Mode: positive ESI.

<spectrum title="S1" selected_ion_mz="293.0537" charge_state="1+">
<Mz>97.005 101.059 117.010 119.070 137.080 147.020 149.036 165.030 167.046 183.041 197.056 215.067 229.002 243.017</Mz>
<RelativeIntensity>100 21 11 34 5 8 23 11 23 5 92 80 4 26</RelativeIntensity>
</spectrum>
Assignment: Small ions: 119.070 C5H11O3+, 101.059 C5H9O2+. Formula candidates: C7H19O8P2+, score 0.42; C12H15NaO5P+, score 0.12. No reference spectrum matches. RT 3.1 min.

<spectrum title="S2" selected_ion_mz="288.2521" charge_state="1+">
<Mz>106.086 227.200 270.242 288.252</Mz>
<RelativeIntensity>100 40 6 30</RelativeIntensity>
<label>"C4H12NO2+ (C12H22O lost)" "C14H27O2+ (C2H7NO lost)" "C16H32NO2+ (H2O lost)" "C16H34NO3+ precursor"</label>
</spectrum>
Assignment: Likely Lauryl diethanolamide, CCCCCCCCCCCC(=O)N(CCO)CCO or a close isomer (C16H33NO3, [M+H]+). Likely class: Fatty Acyls. Confidence 0.83. RT 3.2 min.
Possible structures for C16H33NO3 [M+H]+ (probability): Lauryl diethanolamide, CCCCCCCCCCCC(=O)N(CCO)CCO, p=0.43; other, p=0.57

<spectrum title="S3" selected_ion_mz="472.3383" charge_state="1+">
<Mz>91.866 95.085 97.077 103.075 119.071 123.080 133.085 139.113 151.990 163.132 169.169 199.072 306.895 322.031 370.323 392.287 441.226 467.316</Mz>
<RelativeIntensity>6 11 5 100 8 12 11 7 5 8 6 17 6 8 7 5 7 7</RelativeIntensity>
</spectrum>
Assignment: Small ions: 169.169 C10H21N2+, 163.132 C8H19O3+, 123.080 C8H11O+, 103.075 C5H11O2+, 95.085 C7H11+. No confident formula. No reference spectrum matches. RT 3.3 min.

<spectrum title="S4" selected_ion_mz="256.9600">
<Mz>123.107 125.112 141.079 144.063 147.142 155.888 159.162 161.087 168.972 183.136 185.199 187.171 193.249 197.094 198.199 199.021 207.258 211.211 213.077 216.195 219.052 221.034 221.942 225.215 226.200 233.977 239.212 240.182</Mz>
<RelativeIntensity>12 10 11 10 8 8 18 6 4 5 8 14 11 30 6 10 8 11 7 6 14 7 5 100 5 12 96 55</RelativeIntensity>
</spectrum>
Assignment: Reads as inorganic or metal-containing ion. This scan alone may not settle the call. Confidence 0.78. RT 3.6 min.

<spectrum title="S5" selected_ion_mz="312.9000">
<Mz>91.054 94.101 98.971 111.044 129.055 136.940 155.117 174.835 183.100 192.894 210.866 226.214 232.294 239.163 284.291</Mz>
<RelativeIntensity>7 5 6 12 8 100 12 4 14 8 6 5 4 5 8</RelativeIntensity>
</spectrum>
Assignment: Reads as inorganic or metal-containing ion. Confidence 0.80. RT 3.6 min.

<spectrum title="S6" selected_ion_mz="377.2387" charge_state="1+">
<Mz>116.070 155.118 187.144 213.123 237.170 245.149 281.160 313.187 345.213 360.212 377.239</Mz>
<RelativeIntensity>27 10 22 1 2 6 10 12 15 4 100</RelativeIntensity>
<label>"C5H10NO2+" "C8H15N2O+" "C9H19N2O2+ (C7H14N2O4 lost)" "C10H17N2O3+ (C6H16N2O3 lost)" "C11H25O5+ (C5H8N4O lost)" "C11H21N2O4+ (C5H12N2O2 lost)" "C13H21N4O3+ (C3H12O3 lost)" "C14H25N4O4+ (C2H8O2 lost)" "C15H29N4O5+ (CH4O lost)" "C16H30N3O6+ (NH3 lost)" "C16H33N4O6+ precursor"</label>
</spectrum>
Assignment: Tentatively COC(=O)NCCCNCCCCN(CCCNC(=O)OC)C(=O)OC (C16H32N4O6, [M+H]+). Confidence 0.70. RT 3.7 min.
Possible structures for C16H32N4O6 [M+H]+ (probability): COC(=O)NCCCNCCCCN(CCCNC(=O)OC)C(=O)OC, p=0.70; other, p=0.30

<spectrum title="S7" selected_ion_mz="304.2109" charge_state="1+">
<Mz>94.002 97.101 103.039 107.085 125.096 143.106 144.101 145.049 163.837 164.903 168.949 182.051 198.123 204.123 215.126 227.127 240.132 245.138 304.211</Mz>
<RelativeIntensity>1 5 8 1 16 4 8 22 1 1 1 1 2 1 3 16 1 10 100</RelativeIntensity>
<label>"" "C7H13+" "C4H7O3+" "C8H11+ (C7H19NO5 lost)" "C8H13O+ (C7H17NO4 lost)" "C8H15O2+ (C7H15NO3 lost)" "C7H14NO2+ (C8H16O3 lost)" "C6H9O4+ (C9H21NO lost)" "" "" "" "" "" "C9H18NO4+ (C6H12O lost)" "" "C12H19O4+ (C3H11NO lost)" "" "C12H21O5+ (C3H9N lost)" "C15H30NO5+ precursor"</label>
</spectrum>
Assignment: Tentatively the lipid CAR 8:0;O (C15H29NO5, [M+H]+). Confidence 0.63. RT 3.9 min.

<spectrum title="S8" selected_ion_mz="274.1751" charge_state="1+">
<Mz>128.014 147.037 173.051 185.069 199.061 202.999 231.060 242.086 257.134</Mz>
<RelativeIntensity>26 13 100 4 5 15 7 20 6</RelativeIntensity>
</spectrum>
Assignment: Ion formula probably C12H24N3O4+. This scan alone may not settle the call. Some main peaks are unassigned, so the spectrum may be mixed. RT 3.9 min.

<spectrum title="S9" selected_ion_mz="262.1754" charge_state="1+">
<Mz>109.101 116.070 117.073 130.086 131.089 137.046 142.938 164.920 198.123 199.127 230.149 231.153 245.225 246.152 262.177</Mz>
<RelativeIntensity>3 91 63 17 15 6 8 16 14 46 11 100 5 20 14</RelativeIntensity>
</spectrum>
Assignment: Precursor loses CH4O to 230.149. Small ions: 116.070 C5H10NO2+. No confident formula. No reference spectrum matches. RT 4.0 min.

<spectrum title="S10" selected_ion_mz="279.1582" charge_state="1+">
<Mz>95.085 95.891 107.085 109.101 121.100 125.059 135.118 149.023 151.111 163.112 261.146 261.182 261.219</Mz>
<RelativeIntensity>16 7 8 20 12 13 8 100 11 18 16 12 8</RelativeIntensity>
<label>"C7H11+ (C9H12O4 lost)" "" "C8H11+ (C8H12O4 lost)" "C8H13+ (C8H10O4 lost)" "C9H13+ (C7H10O4 lost)" "C7H9O2+ (C9H14O2 lost)" "" "C8H5O3+ (C8H18O lost)" "C10H15O+ (C6H8O3 lost)" "C11H15O+ (C5H8O3 lost)" "" "" ""</label>
</spectrum>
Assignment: Likely formula C16H22O4 ([M+H]+, ion C16H23O4+). Confidence 0.96. RT 4.1 min.
Possible structures for C16H22O4 [M+H]+ (probability): Dibutyl phthalate, CCCCOC(=O)c1ccccc1C(=O)OCCCC, p=0.20; other, p=0.80

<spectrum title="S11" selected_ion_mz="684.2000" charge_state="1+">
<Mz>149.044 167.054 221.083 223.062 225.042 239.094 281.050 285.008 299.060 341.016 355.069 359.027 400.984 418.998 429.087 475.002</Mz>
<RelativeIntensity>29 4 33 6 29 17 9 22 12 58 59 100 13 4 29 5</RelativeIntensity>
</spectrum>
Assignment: Reads as siloxane background ion. Confidence 0.95. RT 4.2 min.

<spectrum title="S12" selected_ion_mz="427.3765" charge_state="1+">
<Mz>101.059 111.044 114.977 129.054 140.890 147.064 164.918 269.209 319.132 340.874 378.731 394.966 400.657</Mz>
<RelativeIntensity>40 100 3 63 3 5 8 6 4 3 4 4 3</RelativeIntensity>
<label>"C5H9O2+" "C6H7O2+" "" "C6H9O3+" "" "C6H11O4+" "" "C16H29O3+ (C10H22O lost)" "" "" "" "" ""</label>
</spectrum>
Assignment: Likely formula C26H50O4 ([M+H]+, ion C26H51O4+). Likely class: Fatty Acyls. Confidence 0.99. RT 4.3 min.
Possible structures for C26H50O4 [M+H]+ (probability): bis(8-methylnonyl) hexanedioate, CC(C)CCCCCCCOC(=O)CCCCC(=O)OCCCCCCCC(C)C, p=0.21; didecyl hexanedioate, CCCCCCCCCCOC(=O)CCCCC(=O)OCCCCCCCCCC, p=0.08; bis(5-methyl-2-propan-2-ylhexyl) hexanedioate, CC(C)CCC(COC(=O)CCCCC(=O)OCC(CCC(C)C)C(C)C)C(C)C, p=0.03; other, p=0.68

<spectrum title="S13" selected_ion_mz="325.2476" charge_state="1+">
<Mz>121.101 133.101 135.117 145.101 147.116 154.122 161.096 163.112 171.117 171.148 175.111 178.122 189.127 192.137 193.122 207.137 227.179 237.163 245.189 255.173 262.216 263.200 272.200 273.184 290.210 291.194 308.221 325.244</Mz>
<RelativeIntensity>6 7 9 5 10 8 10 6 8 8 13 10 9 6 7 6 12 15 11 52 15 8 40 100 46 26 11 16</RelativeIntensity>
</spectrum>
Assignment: Ion formula probably C18H33N2O3+. This scan alone may not settle the call. RT 4.4 min.

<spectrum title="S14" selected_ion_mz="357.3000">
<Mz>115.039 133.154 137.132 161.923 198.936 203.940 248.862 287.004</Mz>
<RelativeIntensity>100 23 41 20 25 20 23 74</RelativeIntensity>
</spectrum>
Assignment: Ion formula probably C21H41O4+. This scan alone may not settle the call. RT 4.7 min.

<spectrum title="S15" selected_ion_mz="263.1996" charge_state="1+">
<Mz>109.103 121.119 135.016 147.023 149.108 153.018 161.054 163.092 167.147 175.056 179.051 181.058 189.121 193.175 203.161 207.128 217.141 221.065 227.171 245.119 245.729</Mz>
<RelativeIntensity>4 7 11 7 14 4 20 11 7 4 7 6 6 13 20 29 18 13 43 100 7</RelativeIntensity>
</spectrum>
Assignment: Composition C17H27O2+; not identified further. This scan alone may not settle the call. Some main peaks are unassigned, so the spectrum may be mixed. RT 5.1 min.

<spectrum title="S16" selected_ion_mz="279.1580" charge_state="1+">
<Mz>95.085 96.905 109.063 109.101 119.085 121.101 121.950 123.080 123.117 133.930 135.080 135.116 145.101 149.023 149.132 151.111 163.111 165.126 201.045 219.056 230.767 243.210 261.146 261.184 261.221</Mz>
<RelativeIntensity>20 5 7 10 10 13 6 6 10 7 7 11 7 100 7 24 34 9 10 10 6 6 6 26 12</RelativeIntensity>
<label>"C7H11+ (C9H12O4 lost)" "" "" "C8H13+ (C8H10O4 lost)" "C9H11+ (C7H12O4 lost)" "C9H13+ (C7H10O4 lost)" "" "C8H11O+ (C8H12O3 lost)" "C9H15+ (C7H8O4 lost)" "" "C9H11O+ (C7H12O3 lost)" "C10H15+ (C6H8O4 lost)" "C11H13+ (C5H10O4 lost)" "C8H5O3+ (C8H18O lost)" "C11H17+ (C5H6O4 lost)" "C10H15O+ (C6H8O3 lost)" "C11H15O+ (C5H8O3 lost)" "C11H17O+ (C5H6O3 lost)" "" "" "" "" "" "" ""</label>
</spectrum>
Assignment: Likely formula C16H22O4 ([M+H]+, ion C16H23O4+). Likely class: Benzene and substituted derivatives. Confidence 1.00. RT 5.2 min.
Possible structures for C16H22O4 [M+H]+ (probability): Dibutyl phthalate, CCCCOC(=O)c1ccccc1C(=O)OCCCC, p=0.20; Diisobutyl phthalate, CC(C)COC(=O)c1ccccc1C(=O)OCC(C)C, p=0.09; Octyl hydrogen phthalate, CCCCCCCCOC(=O)c1ccccc1C(=O)O, p=0.05; MEHP, CCCCC(CC)COC(=O)c1ccccc1C(=O)O, p=0.03; other, p=0.63

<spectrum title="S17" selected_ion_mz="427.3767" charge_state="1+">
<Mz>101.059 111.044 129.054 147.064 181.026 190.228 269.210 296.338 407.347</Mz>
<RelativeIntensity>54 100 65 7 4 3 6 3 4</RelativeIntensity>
<label>"C5H9O2+" "C6H7O2+" "C6H9O3+" "C6H11O4+" "" "" "C16H29O3+ (C10H22O lost)" "" ""</label>
</spectrum>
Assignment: Likely formula C26H50O4 ([M+H]+, ion C26H51O4+). Likely class: Fatty Acyls. Confidence 0.99. RT 5.4 min.
Possible structures for C26H50O4 [M+H]+ (probability): bis(8-methylnonyl) hexanedioate, CC(C)CCCCCCCOC(=O)CCCCC(=O)OCCCCCCCC(C)C, p=0.21; didecyl hexanedioate, CCCCCCCCCCOC(=O)CCCCC(=O)OCCCCCCCCCC, p=0.08; bis(5-methyl-2-propan-2-ylhexyl) hexanedioate, CC(C)CCC(COC(=O)CCCCC(=O)OCC(CCC(C)C)C(C)C)C(C)C, p=0.03; other, p=0.68

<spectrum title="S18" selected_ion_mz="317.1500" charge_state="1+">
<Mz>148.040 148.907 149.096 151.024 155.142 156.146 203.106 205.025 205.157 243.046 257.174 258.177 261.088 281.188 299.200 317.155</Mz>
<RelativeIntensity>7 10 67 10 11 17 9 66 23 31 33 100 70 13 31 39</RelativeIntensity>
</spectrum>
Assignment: Precursor loses C4H8 to 261.088. Small ions: 149.096 C10H13O+. No confident formula. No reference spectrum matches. RT 5.4 min.

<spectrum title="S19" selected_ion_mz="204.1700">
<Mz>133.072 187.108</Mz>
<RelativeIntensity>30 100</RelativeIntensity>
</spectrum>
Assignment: Composition C9H22N3O2+; not identified further. This scan alone may not settle the call. Some main peaks are unassigned, so the spectrum may be mixed. RT 6.2 min.

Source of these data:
Organism: Mus musculus
Instrument: LTQ Orbitrap Velos
Material: lung
Time: 1 days
Method: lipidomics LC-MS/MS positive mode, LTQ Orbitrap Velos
Study: Mouse lung lipidome response to a wild type infectious clone of H7N9 Influenza virus and mutants
